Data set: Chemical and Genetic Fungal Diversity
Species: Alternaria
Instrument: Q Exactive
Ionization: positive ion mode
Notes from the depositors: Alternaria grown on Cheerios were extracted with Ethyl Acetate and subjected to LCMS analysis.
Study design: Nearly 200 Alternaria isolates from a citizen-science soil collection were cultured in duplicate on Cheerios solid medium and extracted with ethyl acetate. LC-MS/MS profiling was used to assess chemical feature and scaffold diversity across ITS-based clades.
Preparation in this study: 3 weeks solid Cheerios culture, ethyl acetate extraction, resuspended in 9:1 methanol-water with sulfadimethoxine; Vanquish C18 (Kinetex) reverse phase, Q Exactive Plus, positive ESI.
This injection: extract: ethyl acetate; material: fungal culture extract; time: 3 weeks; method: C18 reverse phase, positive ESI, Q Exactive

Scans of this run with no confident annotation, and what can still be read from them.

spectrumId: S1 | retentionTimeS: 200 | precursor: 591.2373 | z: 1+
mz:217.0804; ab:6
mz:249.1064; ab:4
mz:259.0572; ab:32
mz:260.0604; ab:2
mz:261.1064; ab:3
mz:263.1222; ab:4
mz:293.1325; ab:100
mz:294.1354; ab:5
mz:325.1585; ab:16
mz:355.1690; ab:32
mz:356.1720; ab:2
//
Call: Best ion formula, uncertain: C28H40NaO12+. A better scan would help confirm this. Estimated probability 0.51.
Peaks:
- 355.1690: C25H23O2+
- 325.1585: C24H21O+
- 293.1325: C23H17+
- 259.0572: C12H12NaO5+

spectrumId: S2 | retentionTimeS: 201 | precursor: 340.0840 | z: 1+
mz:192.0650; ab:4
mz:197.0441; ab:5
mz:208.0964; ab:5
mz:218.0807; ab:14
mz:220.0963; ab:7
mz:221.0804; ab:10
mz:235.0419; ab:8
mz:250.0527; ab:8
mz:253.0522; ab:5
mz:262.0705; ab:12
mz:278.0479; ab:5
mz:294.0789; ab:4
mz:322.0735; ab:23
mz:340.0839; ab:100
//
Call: Best ion formula, uncertain: C15H18NO6S+. Estimated probability 0.88.
Peaks:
- 340.0839: precursor
- 322.0735: C15H16NO5S+ loss of H2O
- 294.0789: C14H16NO4S+ loss of CH2O2
- 278.0479: C13H12NO4S+ loss of C2H6O2
- 262.0705: C13H12NO5+ loss of C2H6OS
- 253.0522: C12H13O4S+ loss of C3H5NO2
- 250.0527: C12H12NO3S+ loss of C3H6O3
- 235.0419: C12H11O3S+ loss of C3H7NO3
- 221.0804: C12H13O4+ loss of C3H5NO2S
- 220.0963: C12H14NO3+ loss of C3H4O3S
- 218.0807: C12H12NO3+ loss of C3H6O3S
- 208.0964: C11H14NO3+ loss of C4H4O3S
- 197.0441: C9H9O5+ loss of C6H9NOS
- 192.0650: C10H10NO3+ loss of C5H8O3S

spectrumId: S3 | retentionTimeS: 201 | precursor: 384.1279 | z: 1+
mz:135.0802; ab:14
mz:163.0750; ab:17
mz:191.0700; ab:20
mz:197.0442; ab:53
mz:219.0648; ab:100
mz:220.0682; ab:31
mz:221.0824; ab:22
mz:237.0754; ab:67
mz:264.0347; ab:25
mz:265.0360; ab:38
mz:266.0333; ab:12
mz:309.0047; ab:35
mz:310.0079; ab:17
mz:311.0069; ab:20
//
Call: Best ion formula, uncertain: C17H22NO9+. Estimated probability 0.86.
Peaks:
- 264.0347: C8H10NO9+ loss of C9H12
- 237.0754: C12H13O5+ loss of C5H9NO4
- 221.0824: C15H11NO+•
- 219.0648: C12H11O4+ loss of C5H11NO5
- 197.0442: C9H9O5+ loss of C8H13NO4
- 191.0700: C11H11O3+ loss of C6H11NO6
- 163.0750: C10H11O2+
- 135.0802: C9H11O+

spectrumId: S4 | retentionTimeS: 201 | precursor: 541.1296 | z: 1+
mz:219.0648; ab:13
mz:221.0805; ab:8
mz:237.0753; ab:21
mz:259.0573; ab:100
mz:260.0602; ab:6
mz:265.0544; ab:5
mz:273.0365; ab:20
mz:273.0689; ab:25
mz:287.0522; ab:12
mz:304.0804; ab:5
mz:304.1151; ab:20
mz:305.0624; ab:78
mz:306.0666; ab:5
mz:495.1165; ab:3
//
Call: Best ion formula, uncertain: C25H26NaO12+. Estimated probability 0.82.
Peaks:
- 305.0624: C13H14NaO7+
- 304.1151: C13H20O8+•
- 287.0522: C13H12NaO6+
- 273.0365: C12H10NaO6+
- 265.0544: C9H13O9+
- 259.0573: C12H12NaO5+
- 237.0753: C12H13O5+
- 221.0805: C12H13O4+
- 219.0648: C12H11O4+

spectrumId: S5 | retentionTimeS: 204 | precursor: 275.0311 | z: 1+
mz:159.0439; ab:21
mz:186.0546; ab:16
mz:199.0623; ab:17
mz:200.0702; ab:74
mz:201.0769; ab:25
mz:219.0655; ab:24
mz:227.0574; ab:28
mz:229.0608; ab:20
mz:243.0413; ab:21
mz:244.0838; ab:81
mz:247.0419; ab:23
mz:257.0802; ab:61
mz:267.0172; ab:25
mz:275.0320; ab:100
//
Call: Best ion formula, uncertain: C12H12KO5+. This ion alone may not settle the call. Much of the strong signal is not assigned to this ion.

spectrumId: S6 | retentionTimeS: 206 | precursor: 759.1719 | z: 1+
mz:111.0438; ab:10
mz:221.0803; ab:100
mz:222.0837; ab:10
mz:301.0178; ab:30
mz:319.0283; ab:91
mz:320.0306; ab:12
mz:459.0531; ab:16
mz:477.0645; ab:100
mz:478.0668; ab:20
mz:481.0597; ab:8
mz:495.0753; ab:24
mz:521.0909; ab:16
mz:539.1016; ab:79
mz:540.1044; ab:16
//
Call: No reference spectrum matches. No confident formula. Fragments with one fitting formula: 111.0438 C6H7O2+.

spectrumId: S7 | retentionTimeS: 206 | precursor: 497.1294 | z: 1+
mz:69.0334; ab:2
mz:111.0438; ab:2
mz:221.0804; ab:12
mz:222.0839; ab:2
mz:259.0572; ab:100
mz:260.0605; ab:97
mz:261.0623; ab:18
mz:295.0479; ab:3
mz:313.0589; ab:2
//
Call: Best ion formula, uncertain: C22H25O13+. A better scan would help confirm this.

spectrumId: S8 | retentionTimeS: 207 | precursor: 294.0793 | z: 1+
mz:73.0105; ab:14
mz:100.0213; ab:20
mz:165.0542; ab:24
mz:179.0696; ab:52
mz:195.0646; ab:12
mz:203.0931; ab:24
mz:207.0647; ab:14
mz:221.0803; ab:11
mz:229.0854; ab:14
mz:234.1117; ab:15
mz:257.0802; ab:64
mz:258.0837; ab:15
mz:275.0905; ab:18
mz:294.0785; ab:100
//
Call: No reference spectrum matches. No confident formula.

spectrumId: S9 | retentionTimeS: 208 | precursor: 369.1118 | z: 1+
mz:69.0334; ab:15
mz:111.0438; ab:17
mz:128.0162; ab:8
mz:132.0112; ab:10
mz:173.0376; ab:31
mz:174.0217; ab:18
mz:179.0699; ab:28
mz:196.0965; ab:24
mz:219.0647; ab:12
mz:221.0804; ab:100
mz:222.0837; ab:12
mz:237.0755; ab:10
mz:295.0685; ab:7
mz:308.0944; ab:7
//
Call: Best ion formula, uncertain: C16H21N2O6S+. A better scan would help confirm this. Estimated probability 0.70.
Peaks:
- 308.0944: C15H18NO4S+ loss of CH3NO2
- 237.0755: C12H13O5+ loss of C4H8N2OS
- 221.0804: C12H13O4+ loss of C4H8N2O2S
- 219.0647: C12H11O4+ loss of C4H10N2O2S
- 196.0965: C10H14NO3+ loss of C6H7NO3S
- 179.0699: C10H11O3+ loss of C6H10N2O3S
- 174.0217: C6H8NO3S+ loss of C10H13NO3
- 132.0112: C4H6NO2S+
- 128.0162: C5H6NOS+
- 111.0438: C6H7O2+
- 69.0334: C4H5O+

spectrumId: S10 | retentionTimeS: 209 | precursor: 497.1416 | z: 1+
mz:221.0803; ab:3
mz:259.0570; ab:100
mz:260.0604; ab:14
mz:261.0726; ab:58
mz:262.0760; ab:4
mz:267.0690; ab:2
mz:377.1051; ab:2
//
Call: Likely formula C24H26O10 ([M+Na]+, ion C24H26NaO10+). Estimated probability 0.82.
Peaks:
- 261.0726: C12H14NaO5+
- 259.0570: C12H12NaO5+

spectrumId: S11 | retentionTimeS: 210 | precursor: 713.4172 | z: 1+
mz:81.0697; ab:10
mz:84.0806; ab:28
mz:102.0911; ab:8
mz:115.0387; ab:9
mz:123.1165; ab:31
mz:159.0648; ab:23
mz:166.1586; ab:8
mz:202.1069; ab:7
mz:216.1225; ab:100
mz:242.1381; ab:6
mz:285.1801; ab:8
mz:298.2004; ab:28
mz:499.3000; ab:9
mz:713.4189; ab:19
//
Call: Best ion formula, uncertain: C36H61N2O12+. Estimated probability 0.67.
Peaks:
- 713.4189: precursor
- 499.3000: C25H43N2O8+
- 298.2004: C16H28NO4+
- 285.1801: C14H25N2O4+
- 242.1381: C12H20NO4+
- 216.1225: C10H18NO4+
- 202.1069: C9H16NO4+
- 166.1586: C11H20N+
- 159.0648: C7H11O4+
- 123.1165: C9H15+
- 115.0387: C5H7O3+
- 102.0911: C5H12NO+
- 84.0806: C5H10N+
- 81.0697: C6H9+

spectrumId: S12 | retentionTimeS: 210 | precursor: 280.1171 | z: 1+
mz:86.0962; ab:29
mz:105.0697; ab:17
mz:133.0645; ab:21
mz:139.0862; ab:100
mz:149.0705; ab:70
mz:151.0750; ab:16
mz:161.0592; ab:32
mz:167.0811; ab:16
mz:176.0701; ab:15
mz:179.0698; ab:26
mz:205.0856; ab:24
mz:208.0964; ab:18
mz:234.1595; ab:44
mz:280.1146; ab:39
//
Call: Best ion formula, uncertain: C14H18NO5+. A better scan would help confirm this.

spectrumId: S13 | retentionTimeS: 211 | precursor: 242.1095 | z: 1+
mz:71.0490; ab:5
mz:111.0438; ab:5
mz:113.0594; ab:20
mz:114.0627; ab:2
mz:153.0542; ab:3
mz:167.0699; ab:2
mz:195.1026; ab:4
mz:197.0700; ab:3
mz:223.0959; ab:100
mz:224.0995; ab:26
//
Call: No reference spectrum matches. No confident formula. Fragments with one fitting formula: 113.0594 C6H9O2+, 71.0490 C4H7O+.

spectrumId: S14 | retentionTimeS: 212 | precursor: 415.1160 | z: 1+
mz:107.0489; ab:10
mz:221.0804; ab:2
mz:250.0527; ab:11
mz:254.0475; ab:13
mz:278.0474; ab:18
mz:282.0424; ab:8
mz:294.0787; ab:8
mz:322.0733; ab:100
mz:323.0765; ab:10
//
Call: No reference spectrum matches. Tentative formulas, best first: C17H23N2O8S+ 0.81; C20H20ClN4O4+ 0.18. If right, neutral C17H22N2O8S, [M+H]+. Assuming C17H23N2O8S+: assigned ions: 322.0733 C15H16NO5S+, 294.0787 C14H16NO4S+, 282.0424 C12H12NO5S+, 278.0474 C13H12NO4S+, 254.0475 C11H12NO4S+, 250.0527 C12H12NO3S+, 107.0489 C7H7O+.

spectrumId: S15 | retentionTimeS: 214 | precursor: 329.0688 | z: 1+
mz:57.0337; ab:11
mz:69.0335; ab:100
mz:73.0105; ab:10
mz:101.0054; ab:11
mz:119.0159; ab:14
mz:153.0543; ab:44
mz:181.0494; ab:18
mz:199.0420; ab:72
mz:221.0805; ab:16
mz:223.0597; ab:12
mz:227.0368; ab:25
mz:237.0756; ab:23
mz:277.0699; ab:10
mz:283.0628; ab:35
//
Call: Best ion formula, uncertain: C14H17O7S+. A better scan would help confirm this. Estimated probability 0.59.
Peaks:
- 283.0628: C13H15O5S+ loss of CH2O2
- 277.0699: C14H13O6+ loss of H4OS
- 237.0756: C12H13O5+ loss of C2H4O2S
- 227.0368: C10H11O4S+ loss of C4H6O3
- 223.0597: C11H11O5+ loss of C3H6O2S
- 221.0805: C12H13O4+ loss of C2H4O3S
- 199.0420: C9H11O3S+ loss of C5H6O4
- 181.0494: C9H9O4+ loss of C5H8O3S
- 153.0543: C8H9O3+ loss of C6H8O4S
- 119.0159: C4H7O2S+
- 101.0054: C4H5OS+
- 73.0105: C3H5S+
- 69.0335: C4H5O+
- 57.0337: C3H5O+

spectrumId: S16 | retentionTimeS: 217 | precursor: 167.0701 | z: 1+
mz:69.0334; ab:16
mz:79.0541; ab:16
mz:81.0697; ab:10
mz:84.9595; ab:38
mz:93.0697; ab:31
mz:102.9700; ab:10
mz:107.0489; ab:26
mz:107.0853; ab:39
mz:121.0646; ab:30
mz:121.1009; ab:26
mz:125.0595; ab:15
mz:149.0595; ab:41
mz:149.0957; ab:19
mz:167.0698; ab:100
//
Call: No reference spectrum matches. No confident formula. Mass differences fit H2O to 149.0595, CH2O2 to 121.0646, C2H4O2 to 107.0489, C2H2O3 to 93.0697. Fragments with one fitting formula: 125.0595 C7H9O2+, 121.0646 C8H9O+, 107.0853 C8H11+, 107.0489 C7H7O+, 93.0697 C7H9+, 81.0697 C6H9+, 79.0541 C6H7+, 69.0334 C4H5O+.

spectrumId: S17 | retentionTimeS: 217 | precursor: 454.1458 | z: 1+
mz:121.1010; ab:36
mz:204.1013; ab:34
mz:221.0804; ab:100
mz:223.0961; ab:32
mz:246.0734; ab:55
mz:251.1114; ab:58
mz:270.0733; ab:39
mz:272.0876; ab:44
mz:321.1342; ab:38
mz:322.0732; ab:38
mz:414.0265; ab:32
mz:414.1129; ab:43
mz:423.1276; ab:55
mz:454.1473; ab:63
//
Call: Best ion formula, uncertain: C22H25NNaO8+. This ion alone may not settle the call. Estimated probability 0.60.
Peaks:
- 454.1473: precursor
- 423.1276: C21H22NNaO7+•
- 321.1342: C20H19NO3+•
- 272.0876: C12H16O7+•
- 270.0733: C13H13NNaO4+ loss of C9H12O4
- 251.1114: C10H19O7+
- 246.0734: C11H13NNaO4+
- 223.0961: C12H15O4+
- 221.0804: C12H13O4+
- 204.1013: C12H14NO2+
- 121.1010: C9H13+

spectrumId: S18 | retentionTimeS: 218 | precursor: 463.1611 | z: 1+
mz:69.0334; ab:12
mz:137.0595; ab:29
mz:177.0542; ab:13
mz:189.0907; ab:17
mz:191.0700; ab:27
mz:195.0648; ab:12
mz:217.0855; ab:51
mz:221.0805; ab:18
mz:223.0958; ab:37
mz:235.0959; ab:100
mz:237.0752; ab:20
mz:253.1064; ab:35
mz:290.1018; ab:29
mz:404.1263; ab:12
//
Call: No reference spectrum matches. Tentative formulas, best first: C22H28N2O7P+ 0.16. Fragments with one fitting formula: 137.0595 C8H9O2+, 69.0334 C4H5O+.

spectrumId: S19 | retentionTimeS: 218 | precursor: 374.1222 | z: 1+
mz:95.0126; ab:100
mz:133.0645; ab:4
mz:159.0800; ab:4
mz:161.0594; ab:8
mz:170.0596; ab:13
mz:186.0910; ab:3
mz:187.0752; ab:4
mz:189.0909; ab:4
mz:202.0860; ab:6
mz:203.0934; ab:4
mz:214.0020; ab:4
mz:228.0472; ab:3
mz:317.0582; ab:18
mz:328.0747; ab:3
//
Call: Best ion formula, uncertain: C19H20NO7+. Estimated probability 0.50.
Peaks:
- 202.0860: C12H12NO2+ loss of C7H8O5
- 170.0596: C11H8NO+
- 161.0594: C10H9O2+
- 159.0800: C11H11O+
- 133.0645: C9H9O+
- 95.0126: C5H3O2+

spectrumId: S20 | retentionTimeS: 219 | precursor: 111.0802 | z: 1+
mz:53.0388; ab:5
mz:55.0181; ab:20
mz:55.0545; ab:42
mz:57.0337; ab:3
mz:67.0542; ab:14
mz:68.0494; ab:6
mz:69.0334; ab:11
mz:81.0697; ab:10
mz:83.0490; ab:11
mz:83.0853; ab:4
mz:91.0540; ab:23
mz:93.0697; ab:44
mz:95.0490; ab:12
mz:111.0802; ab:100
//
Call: Ion formula C7H11O+; adduct and structure open. A better scan would help confirm this. Estimated probability 0.98.
Peaks:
- 111.0802: precursor
- 95.0490: C6H7O+ loss of CH4
- 93.0697: C7H9+ loss of H2O
- 83.0853: C6H11+ loss of CO
- 83.0490: C5H7O+ loss of C2H4
- 81.0697: C6H9+ loss of CH2O
- 69.0334: C4H5O+ loss of C3H6
- 67.0542: C5H7+ loss of C2H4O
- 57.0337: C3H5O+ loss of C4H6
- 55.0545: C4H7+ loss of C3H4O
- 55.0181: C3H3O+ loss of C4H8
- 53.0388: C4H5+ loss of C3H6O

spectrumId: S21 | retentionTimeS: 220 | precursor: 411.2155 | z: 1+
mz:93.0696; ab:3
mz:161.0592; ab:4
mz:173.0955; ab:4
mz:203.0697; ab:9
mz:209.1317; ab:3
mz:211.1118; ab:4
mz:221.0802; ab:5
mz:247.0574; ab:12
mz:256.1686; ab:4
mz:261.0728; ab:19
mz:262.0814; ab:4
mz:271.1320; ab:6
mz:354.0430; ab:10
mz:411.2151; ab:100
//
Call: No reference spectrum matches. No confident formula. Fragments with one fitting formula: 93.0696 C7H9+.

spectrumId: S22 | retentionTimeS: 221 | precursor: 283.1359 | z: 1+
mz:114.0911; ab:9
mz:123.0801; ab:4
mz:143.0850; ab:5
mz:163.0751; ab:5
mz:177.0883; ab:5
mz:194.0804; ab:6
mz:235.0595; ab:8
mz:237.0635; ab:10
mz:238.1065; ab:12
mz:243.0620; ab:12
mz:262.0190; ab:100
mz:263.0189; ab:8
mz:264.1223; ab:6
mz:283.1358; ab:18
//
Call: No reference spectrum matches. No confident formula. Fragments with one fitting formula: 114.0911 C6H12NO+.

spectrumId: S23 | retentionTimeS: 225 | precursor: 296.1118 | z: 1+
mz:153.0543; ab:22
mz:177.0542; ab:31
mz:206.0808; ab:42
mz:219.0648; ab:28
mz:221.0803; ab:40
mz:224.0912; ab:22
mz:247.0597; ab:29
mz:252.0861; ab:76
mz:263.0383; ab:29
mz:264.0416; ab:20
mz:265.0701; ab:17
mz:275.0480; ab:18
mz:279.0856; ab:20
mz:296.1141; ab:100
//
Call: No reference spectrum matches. Tentative formulas, best first: C14H18NO6+ 0.90. Assuming C14H18NO6+: assigned ions: 279.0856 C14H15O6+, 265.0701 C13H13O6+, 252.0861 C12H14NO5+, 247.0597 C13H11O5+, 224.0912 C11H14NO4+, 221.0803 C12H13O4+, 219.0648 C12H11O4+, 206.0808 C11H12NO3+, 177.0542 C10H9O3+, 153.0543 C8H9O3+. Mass differences fit NH3 to 279.0856, CH5N to 265.0701, C2H5NO2 to 221.0803.

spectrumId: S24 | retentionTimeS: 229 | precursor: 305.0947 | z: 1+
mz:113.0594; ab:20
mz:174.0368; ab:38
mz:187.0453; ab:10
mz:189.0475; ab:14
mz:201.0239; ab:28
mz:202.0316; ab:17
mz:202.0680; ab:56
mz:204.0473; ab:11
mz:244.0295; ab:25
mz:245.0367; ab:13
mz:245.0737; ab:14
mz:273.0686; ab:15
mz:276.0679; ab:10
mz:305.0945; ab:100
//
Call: Likely formula C15H16N2O3S ([M+H]+, ion C15H17N2O3S+). Estimated probability 0.76.
Peaks:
- 305.0945: precursor
- 276.0679: C14H14NO3S+ loss of CH3N
- 273.0686: C14H13N2O2S+ loss of CH4O
- 245.0737: C13H13N2OS+ loss of C2H4O2
- 245.0367: C12H9N2O2S+ loss of C3H8O
- 244.0295: C12H8N2O2S+•
- 204.0473: C11H10NOS+ loss of C4H7NO2
- 202.0680: C12H12NS+ loss of C3H5NO3
- 202.0316: C11H8NOS+ loss of C4H9NO2
- 201.0239: C11H7NOS+•
- 189.0475: C10H9N2S+ loss of C5H8O3
- 187.0453: C11H9NS+•
- 174.0368: C10H8NS+ loss of C5H9NO3
- 113.0594: C6H9O2+ loss of C9H8N2OS

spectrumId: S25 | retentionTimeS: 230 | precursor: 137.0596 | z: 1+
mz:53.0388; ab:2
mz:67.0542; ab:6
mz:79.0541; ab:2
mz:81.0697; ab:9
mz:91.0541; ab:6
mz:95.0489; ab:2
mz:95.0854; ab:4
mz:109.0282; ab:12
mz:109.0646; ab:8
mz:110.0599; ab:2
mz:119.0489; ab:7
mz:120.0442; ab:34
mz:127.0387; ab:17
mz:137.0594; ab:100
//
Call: Ion formula C8H9O2+; adduct and structure open.

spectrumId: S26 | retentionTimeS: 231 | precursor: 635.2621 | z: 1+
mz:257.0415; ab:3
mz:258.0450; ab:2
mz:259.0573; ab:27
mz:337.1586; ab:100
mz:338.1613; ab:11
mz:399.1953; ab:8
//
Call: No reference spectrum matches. Tentative formulas, best first: C31H43N2O10S+ 0.29.

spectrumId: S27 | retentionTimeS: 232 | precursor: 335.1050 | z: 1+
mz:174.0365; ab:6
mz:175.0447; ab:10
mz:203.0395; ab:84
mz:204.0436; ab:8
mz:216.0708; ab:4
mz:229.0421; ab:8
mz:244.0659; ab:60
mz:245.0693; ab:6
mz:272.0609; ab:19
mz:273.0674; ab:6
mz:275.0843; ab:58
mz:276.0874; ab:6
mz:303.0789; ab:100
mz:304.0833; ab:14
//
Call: Likely formula C16H18N2O4S ([M+H]+, ion C16H19N2O4S+). Estimated probability 0.88.
Peaks:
- 303.0789: C15H15N2O3S+ loss of CH4O
- 275.0843: C14H15N2O2S+ loss of C2H4O2
- 272.0609: C14H12N2O2S+•
- 244.0659: C13H12N2OS+•
- 229.0421: C12H9N2OS+ loss of C4H10O3
- 203.0395: C11H9NOS+•
- 174.0365: C10H8NS+ loss of C6H11NO4

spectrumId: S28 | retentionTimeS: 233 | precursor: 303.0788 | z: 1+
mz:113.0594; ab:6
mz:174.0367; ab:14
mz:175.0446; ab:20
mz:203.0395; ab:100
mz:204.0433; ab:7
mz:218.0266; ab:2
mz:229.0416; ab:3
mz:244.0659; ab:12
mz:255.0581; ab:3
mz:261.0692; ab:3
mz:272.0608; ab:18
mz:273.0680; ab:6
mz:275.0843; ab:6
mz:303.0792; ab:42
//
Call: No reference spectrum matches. Tentative formulas, best first: C15H15N2O3S+ 0.81. If right, neutral C15H14N2O3S, [M+H]+. Assuming C15H15N2O3S+: fragments: 275.0843 C14H15N2O2S+, 273.0680 C14H13N2O2S+, 174.0367 C10H8NS+, 113.0594 C6H9O2+. Mass differences fit C5H7NO3 to 174.0367.

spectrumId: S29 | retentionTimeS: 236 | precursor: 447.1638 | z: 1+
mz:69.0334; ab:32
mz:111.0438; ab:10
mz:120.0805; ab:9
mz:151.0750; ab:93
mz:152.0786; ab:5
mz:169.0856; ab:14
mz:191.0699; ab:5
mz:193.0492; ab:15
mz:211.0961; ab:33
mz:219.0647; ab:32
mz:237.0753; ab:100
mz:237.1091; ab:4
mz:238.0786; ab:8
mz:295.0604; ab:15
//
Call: Best ion formula, uncertain: C23H27O9+. Estimated probability 0.76.
Peaks:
- 237.0753: C12H13O5+
- 219.0647: C12H11O4+
- 211.0961: C11H15O4+
- 193.0492: C10H9O4+
- 191.0699: C11H11O3+
- 169.0856: C9H13O3+
- 151.0750: C9H11O2+
- 111.0438: C6H7O2+
- 69.0334: C4H5O+
